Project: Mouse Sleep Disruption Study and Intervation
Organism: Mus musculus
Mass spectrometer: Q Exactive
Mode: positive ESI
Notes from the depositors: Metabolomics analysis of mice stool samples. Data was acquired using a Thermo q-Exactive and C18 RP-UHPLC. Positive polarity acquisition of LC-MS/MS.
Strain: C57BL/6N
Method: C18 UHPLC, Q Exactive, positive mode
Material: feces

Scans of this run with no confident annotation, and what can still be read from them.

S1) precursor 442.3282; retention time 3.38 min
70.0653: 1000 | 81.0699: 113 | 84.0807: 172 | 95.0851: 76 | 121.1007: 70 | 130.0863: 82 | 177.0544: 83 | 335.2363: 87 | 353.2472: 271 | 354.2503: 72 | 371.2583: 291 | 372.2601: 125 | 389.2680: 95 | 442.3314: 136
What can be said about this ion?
Fragments with one fitting formula: 84.0807 C5H10N+, 81.0699 C6H9+, 70.0653 C4H8N+. Formula candidates: C21H49NO6P+ (88% of fragment height); C28H44NO3+ (84% of fragment height).

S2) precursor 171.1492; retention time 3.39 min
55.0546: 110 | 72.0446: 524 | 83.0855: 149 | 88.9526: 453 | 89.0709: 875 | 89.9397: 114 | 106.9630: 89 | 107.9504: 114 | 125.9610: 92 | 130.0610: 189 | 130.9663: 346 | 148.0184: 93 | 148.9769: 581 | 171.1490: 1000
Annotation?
Composition C9H19N2O+; not identified further.

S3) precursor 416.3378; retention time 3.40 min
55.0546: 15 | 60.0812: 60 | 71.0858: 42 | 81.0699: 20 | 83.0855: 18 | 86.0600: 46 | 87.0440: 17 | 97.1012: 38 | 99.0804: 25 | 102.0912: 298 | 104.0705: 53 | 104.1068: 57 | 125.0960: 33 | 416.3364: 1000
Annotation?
Best ion formula, uncertain: C23H46NO5+. Confidence 0.85.
Annotated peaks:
55.0546 = C4H7+
60.0812 = C3H10N+
71.0858 = C5H11+
81.0699 = C6H9+
83.0855 = C6H11+
86.0600 = C4H8NO+
87.0440 = C4H7O2+
97.1012 = C7H13+
99.0804 = C6H11O+
102.0912 = C5H12NO+
104.0705 = C4H10NO2+
104.1068 = C5H14NO+
125.0960 = C8H13O+
416.3364 = precursor

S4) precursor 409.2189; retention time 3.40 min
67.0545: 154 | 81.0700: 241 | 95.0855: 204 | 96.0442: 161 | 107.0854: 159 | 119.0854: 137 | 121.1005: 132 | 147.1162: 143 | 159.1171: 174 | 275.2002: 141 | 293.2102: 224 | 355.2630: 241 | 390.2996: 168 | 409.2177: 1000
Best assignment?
Fragments with one fitting formula: 159.1171 C12H15+, 119.0854 C9H11+, 107.0854 C8H11+, 95.0855 C7H11+, 81.0700 C6H9+, 67.0545 C5H7+.

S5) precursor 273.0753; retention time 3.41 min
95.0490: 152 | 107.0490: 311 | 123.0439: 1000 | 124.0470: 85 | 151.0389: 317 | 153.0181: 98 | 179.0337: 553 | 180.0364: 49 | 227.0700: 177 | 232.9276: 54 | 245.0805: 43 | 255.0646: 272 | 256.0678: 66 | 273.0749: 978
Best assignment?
[M+H]+ of C15H12O5; best candidate, uncertain: BIDD:ER0071, O=C1c2c(O)cc(O)cc2OCC1c1ccc(O)cc1. Confidence 0.52.
Possible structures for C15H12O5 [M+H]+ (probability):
BIDD:ER0071, O=C1c2c(O)cc(O)cc2OCC1c1ccc(O)cc1 52%
6-Hydroxydihydrodaidzein, O=C1c2cc(O)c(O)cc2OCC1c1ccc(O)cc1 18%
8-Hydroxydihydrodaidzein, O=C1c2ccc(O)c(O)c2OCC1c1ccc(O)cc1 5%
7,8-dihydroxy-3-(4-hydroxyphenyl)-3,4-dihydrochromen-2-one, O=C1Oc2c(ccc(O)c2O)CC1c1ccc(O)cc1 4%
none of these 21%
Annotated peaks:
95.0490 = C6H7O+
107.0490 = C7H7O+
123.0439 = C7H7O2+
151.0389 = C8H7O3+
153.0181 = C7H5O4+
179.0337 = C9H7O4+
227.0700 = C14H11O3+
245.0805 = C14H13O4+
255.0646 = C15H11O4+
273.0749 = precursor

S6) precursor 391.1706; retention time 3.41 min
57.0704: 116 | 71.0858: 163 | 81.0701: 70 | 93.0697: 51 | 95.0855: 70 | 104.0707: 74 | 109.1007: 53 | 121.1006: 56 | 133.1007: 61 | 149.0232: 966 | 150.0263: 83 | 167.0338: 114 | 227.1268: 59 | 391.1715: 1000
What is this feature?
C19H28NaO7+; most likely C19H28O7 as [M+Na]+. No structure assigned. This ion alone may not settle the call. Confidence 0.78.
Annotated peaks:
57.0704 = C4H9+
71.0858 = C5H11+
81.0701 = C6H9+
93.0697 = C7H9+
95.0855 = C7H11+
109.1007 = C8H13+
133.1007 = C10H13+
149.0232 = C8H5O3+
167.0338 = C8H7O4+
391.1715 = precursor

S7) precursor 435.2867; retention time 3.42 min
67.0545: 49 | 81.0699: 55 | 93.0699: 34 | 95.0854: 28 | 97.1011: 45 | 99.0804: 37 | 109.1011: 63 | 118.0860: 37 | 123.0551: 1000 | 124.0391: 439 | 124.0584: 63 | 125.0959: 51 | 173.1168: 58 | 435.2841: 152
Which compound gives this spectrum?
Best ion formula, uncertain: C24H39N2O5+. This scan alone may not settle the call. Confidence 0.70.
Annotated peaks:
67.0545 = C5H7+
81.0699 = C6H9+
97.1011 = C7H13+
109.1011 = C8H13+
123.0551 = C6H7N2O+
124.0391 = C6H6NO2+
125.0959 = C8H13O+
173.1168 = C9H17O3+
435.2841 = precursor

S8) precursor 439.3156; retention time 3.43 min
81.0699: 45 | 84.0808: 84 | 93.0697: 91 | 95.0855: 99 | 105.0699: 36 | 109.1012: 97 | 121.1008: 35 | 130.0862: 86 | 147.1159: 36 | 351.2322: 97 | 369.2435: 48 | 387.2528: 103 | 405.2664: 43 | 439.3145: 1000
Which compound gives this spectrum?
Best ion formula, uncertain: C24H43N2O5+. This ion alone may not settle the call. Confidence 0.70.
Annotated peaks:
81.0699 = C6H9+
84.0808 = C5H10N+
93.0697 = C7H9+
95.0855 = C7H11+
105.0699 = C8H9+
109.1012 = C8H13+
130.0862 = C6H12NO2+
147.1159 = C11H15+
439.3145 = precursor

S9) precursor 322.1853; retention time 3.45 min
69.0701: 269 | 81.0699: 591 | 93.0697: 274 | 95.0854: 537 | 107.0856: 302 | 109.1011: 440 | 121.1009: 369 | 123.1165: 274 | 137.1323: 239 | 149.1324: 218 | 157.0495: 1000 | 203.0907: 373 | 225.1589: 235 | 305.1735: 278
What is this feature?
Best ion formula, uncertain: C14H28NO7+. Confidence 0.54.
Annotated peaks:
69.0701 = C5H9+
81.0699 = C6H9+
93.0697 = C7H9+
95.0854 = C7H11+
107.0856 = C8H11+
109.1011 = C8H13+
123.1165 = C9H15+
137.1323 = C10H17+
149.1324 = C11H17+
157.0495 = C7H9O4+
203.0907 = C9H15O5+

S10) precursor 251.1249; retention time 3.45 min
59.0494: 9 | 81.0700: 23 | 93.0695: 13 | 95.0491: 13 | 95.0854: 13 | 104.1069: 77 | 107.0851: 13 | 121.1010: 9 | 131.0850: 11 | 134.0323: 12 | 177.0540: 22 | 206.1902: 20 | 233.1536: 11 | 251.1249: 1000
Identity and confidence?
Composition C12H20NaO4+; not identified further. This ion alone may not settle the call.

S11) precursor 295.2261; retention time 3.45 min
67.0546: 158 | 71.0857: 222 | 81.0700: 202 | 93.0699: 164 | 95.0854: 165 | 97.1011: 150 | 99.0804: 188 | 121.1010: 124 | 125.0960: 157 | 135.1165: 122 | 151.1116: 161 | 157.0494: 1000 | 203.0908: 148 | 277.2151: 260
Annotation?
Best ion formula, uncertain: C18H31O3+. Confidence 0.80.
Annotated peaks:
67.0546 = C5H7+
71.0857 = C5H11+
81.0700 = C6H9+
93.0699 = C7H9+
95.0854 = C7H11+
97.1011 = C7H13+
99.0804 = C6H11O+
125.0960 = C8H13O+
135.1165 = C10H15+
151.1116 = C10H15O+
277.2151 = C18H29O2+

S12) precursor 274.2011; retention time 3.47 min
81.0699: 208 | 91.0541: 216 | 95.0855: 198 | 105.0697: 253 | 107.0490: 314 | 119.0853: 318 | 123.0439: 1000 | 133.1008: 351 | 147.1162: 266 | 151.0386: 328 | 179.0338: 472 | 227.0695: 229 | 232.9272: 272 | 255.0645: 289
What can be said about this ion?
Composition C14H28NO4+; not identified further. This scan alone may not settle the call. Confidence 0.90.
Annotated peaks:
81.0699 = C6H9+
91.0541 = C7H7+
95.0855 = C7H11+
105.0697 = C8H9+
107.0490 = C7H7O+
119.0853 = C9H11+
123.0439 = C7H7O2+
133.1008 = C10H13+
147.1162 = C11H15+

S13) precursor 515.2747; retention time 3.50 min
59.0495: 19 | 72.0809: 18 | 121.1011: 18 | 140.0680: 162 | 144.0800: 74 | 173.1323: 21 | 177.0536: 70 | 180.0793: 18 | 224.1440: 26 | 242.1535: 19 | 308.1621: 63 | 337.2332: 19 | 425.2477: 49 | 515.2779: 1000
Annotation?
Fragments with one fitting formula: 72.0809 C4H10N+, 59.0495 C3H7O+.

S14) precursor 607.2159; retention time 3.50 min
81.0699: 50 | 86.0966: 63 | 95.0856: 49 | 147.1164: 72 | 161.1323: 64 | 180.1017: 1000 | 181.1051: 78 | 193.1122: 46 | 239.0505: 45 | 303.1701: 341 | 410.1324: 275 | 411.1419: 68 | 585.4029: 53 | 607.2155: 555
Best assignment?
Best ion formula, uncertain: C31H36NaO11+. This scan alone may not settle the call.

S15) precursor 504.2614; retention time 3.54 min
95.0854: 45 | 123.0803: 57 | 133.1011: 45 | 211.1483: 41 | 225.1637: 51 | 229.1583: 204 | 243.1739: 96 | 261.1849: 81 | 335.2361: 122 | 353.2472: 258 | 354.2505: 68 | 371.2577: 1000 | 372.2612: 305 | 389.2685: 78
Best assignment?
Composition C24H42NO8S+; not identified further. Some main peaks are unassigned, so the spectrum may be mixed.

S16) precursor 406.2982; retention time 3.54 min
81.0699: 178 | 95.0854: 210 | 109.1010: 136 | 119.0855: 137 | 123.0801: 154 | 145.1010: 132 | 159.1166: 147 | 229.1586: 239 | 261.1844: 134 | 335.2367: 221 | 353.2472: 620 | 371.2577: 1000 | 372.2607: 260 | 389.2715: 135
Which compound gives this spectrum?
C24H40NO4+; most likely C24H36O4 as [M+NH4]+. No structure assigned. Likely class: Steroids and steroid derivatives. This scan alone may not settle the call. Confidence 0.89.
Possible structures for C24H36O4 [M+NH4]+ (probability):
3,12-Diketocholanic acid, CC(CCC(=O)O)C1CCC2C3CCC4CC(=O)CCC4(C)C3CC(=O)C12C 39%
3,6-Diketocholanic acid, CC(CCC(=O)O)C1CCC2C3CC(=O)C4CC(=O)CCC4(C)C3CCC12C 5%
none of these 56%
Annotated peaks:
81.0699 = C6H9+
95.0854 = C7H11+
109.1010 = C8H13+
119.0855 = C9H11+
123.0801 = C8H11O+
145.1010 = C11H13+
159.1166 = C12H15+
229.1586 = C16H21O+
261.1844 = C17H25O2+
335.2367 = C24H31O+
353.2472 = C24H33O2+
371.2577 = C24H35O3+
389.2715 = C24H37O4+

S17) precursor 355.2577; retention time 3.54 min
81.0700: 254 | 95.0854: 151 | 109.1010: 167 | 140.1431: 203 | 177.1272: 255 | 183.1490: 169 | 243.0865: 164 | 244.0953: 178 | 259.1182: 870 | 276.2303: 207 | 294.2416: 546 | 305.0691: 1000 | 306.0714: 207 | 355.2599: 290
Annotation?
C19H35N2O4+; most likely C19H34N2O4 as [M+H]+. No structure assigned. This scan alone may not settle the call. Confidence 0.73.
Annotated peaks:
81.0700 = C6H9+
95.0854 = C7H11+
109.1010 = C8H13+
140.1431 = C9H18N+
177.1272 = C12H17O+
183.1490 = C10H19N2O+
276.2303 = C18H30NO+
294.2416 = C18H32NO2+
355.2599 = precursor

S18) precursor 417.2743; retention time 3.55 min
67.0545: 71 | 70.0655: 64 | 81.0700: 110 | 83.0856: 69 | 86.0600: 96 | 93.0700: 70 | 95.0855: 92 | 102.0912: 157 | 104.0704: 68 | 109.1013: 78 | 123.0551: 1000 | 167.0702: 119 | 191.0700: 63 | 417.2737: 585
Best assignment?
Best ion formula, uncertain: C22H38N2NaO4+. This ion alone may not settle the call. Confidence 0.69.
Annotated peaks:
67.0545 = C5H7+
70.0655 = C4H8N+
81.0700 = C6H9+
83.0856 = C6H11+
86.0600 = C4H8NO+
93.0700 = C7H9+
95.0855 = C7H11+
102.0912 = C5H12NO+
104.0704 = C4H10NO2+
109.1013 = C8H13+
123.0551 = C6H7N2O+
167.0702 = C9H11O3+
191.0700 = C11H11O3+
417.2737 = precursor

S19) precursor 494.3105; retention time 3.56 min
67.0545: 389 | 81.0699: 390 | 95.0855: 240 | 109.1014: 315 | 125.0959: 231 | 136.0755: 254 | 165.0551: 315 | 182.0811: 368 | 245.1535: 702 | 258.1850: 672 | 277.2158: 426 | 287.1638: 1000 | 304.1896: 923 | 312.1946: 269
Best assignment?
C27H44NO7+; most likely C27H43NO7 as [M+H]+. No structure assigned. Confidence 0.87.
Annotated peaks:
67.0545 = C5H7+
81.0699 = C6H9+
95.0855 = C7H11+
109.1014 = C8H13+
125.0959 = C8H13O+
136.0755 = C8H10NO+
165.0551 = C9H9O3+
182.0811 = C9H12NO3+
245.1535 = C16H21O2+
258.1850 = C17H24NO+
277.2158 = C18H29O2+
287.1638 = C18H23O3+
304.1896 = C18H26NO3+

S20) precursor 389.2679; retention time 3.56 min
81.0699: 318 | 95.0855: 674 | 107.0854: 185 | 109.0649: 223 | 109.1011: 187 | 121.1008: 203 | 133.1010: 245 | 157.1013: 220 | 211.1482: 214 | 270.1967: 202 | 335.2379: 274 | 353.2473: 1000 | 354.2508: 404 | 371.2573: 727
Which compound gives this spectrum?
Likely CC(CCC(=O)O)C1CCC2C3C(O)C(O)C4CC(O)CCC4(C)C3CC(O)C12C or a close isomer (C24H40O6, [M+H-2H2O]+). Confidence 0.78.
Possible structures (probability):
3beta,7alpha,12alpha-Trihydroxychol-5-en-24-oic Acid, CC(CCC(=O)O)C1CCC2C3C(O)C=C4CC(O)CCC4(C)C3CC(O)C12C as [M+H-H2O]+ 11%
CC(CCC(=O)O)C1CCC2C3C(O)C(O)C4CC(O)CCC4(C)C3CC(O)C12C as [M+H-2H2O]+ 5%
CC(CCC(=O)O)C1CCC2C3C(=O)C(O)C4CC(O)CCC4(C)C3CCC12C as [M+H-H2O]+ 4%
none of these 80%
Annotated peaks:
81.0699 = C6H9+
95.0855 = C7H11+
107.0854 = C8H11+
109.0649 = C7H9O+
109.1011 = C8H13+
133.1010 = C10H13+
157.1013 = C12H13+
211.1482 = C16H19+
335.2379 = C24H31O+
353.2473 = C24H33O2+
371.2573 = C24H35O3+

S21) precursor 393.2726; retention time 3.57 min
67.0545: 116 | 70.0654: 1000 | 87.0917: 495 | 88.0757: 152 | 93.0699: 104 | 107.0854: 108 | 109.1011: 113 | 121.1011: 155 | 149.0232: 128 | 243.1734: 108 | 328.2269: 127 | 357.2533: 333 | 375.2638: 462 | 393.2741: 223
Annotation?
C22H37N2O4+; most likely C22H36N2O4 as [M+H]+. No structure assigned. Confidence 0.83.
Annotated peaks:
67.0545 = C5H7+
70.0654 = C4H8N+
87.0917 = C4H11N2+
88.0757 = C4H10NO+
93.0699 = C7H9+
107.0854 = C8H11+
109.1011 = C8H13+
149.0232 = C8H5O3+
243.1734 = C17H23O+
328.2269 = C21H30NO2+
357.2533 = C22H33N2O2+
375.2638 = C22H35N2O3+
393.2741 = precursor

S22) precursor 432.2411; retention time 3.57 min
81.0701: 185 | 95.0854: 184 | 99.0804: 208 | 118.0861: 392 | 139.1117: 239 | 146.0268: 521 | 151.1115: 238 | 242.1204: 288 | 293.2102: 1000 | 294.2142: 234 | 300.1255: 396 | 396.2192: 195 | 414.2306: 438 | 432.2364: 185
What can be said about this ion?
Best ion formula, uncertain: C21H38NO6S+. This scan alone may not settle the call. Confidence 0.72.
Annotated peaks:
81.0701 = C6H9+
95.0854 = C7H11+
99.0804 = C6H11O+
118.0861 = C5H12NO2+
139.1117 = C9H15O+
146.0268 = C5H8NO2S+
151.1115 = C10H15O+
242.1204 = C12H20NO2S+
293.2102 = C18H29O3+
300.1255 = C14H22NO4S+
396.2192 = C21H34NO4S+
414.2306 = C21H36NO5S+
432.2364 = precursor

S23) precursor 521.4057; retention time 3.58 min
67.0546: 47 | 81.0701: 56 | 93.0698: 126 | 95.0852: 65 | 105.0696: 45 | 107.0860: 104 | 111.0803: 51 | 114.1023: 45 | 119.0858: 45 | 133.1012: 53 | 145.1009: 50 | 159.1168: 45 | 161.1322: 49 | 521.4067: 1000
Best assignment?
Composition C29H53N4O4+; not identified further. This scan alone may not settle the call. Confidence 0.97.
Annotated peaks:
67.0546 = C5H7+
81.0701 = C6H9+
93.0698 = C7H9+
95.0852 = C7H11+
105.0696 = C8H9+
107.0860 = C8H11+
111.0803 = C7H11O+
114.1023 = C5H12N3+
119.0858 = C9H11+
133.1012 = C10H13+
145.1009 = C11H13+
159.1168 = C12H15+
161.1322 = C12H17+
521.4067 = precursor

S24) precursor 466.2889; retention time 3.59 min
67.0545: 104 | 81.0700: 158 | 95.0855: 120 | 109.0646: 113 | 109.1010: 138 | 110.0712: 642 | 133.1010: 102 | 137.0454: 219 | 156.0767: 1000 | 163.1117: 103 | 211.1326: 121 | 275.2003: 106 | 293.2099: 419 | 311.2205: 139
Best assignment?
Best ion formula, uncertain: C24H40N3O6+. Confidence 0.53.
Annotated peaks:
67.0545 = C5H7+
81.0700 = C6H9+
95.0855 = C7H11+
109.0646 = C7H9O+
109.1010 = C8H13+
110.0712 = C5H8N3+
133.1010 = C10H13+
137.0454 = C4H9O5+
156.0767 = C6H10N3O2+
163.1117 = C11H15O+
211.1326 = C12H19O3+
275.2003 = C18H27O2+
293.2099 = C18H29O3+
311.2205 = C18H31O4+

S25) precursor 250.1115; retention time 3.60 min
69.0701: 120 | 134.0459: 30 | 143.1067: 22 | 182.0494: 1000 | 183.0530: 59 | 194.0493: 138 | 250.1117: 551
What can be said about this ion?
[M+H]+ of C11H15N5S; best candidate, uncertain: N-(3-methylbut-2-enyl)-2-methylsulfanyl-7H-purin-6-amine, CSc1nc(NCC=C(C)C)c2[nH]cnc2n1. Confidence 0.62.
Possible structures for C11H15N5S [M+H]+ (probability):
N-(3-methylbut-2-enyl)-2-methylsulfanyl-7H-purin-6-amine, CSc1nc(NCC=C(C)C)c2[nH]cnc2n1 62%
none of these 38%
Annotated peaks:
69.0701 = C5H9+
182.0494 = C6H8N5S+
194.0493 = C7H8N5S+
250.1117 = precursor

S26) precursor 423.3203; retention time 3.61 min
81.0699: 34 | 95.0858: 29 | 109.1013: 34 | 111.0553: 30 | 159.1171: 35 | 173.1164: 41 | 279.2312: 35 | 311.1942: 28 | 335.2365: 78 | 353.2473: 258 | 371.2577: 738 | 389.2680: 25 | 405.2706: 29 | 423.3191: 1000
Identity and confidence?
Best ion formula, uncertain: C24H43N2O4+. This ion alone may not settle the call.

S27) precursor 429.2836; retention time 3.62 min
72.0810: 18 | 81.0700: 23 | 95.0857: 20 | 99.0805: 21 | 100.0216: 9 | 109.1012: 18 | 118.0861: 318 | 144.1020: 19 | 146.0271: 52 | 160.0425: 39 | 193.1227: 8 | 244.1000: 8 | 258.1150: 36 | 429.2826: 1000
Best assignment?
Fragments with one fitting formula: 118.0861 C5H12NO2+, 109.1012 C8H13+, 95.0857 C7H11+, 81.0700 C6H9+, 72.0810 C4H10N+.

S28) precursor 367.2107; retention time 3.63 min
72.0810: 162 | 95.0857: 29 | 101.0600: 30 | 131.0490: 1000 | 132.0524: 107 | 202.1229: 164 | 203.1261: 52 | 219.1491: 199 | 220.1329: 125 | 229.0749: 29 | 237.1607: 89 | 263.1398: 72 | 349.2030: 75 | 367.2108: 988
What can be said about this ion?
Best ion formula, uncertain: C18H32NaO6+. This ion alone may not settle the call. Confidence 0.62.
Annotated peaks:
131.0490 = C9H7O+
367.2108 = precursor

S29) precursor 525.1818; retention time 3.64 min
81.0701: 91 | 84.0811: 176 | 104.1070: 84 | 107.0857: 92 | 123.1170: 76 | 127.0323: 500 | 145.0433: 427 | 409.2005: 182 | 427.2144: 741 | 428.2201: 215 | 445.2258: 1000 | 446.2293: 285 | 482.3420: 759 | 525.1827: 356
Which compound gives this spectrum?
Mass differences fit SO3 to 445.2258. Fragments with one fitting formula: 123.1170 C9H15+, 107.0857 C8H11+, 104.1070 C5H14NO+, 84.0811 C5H10N+, 81.0701 C6H9+.
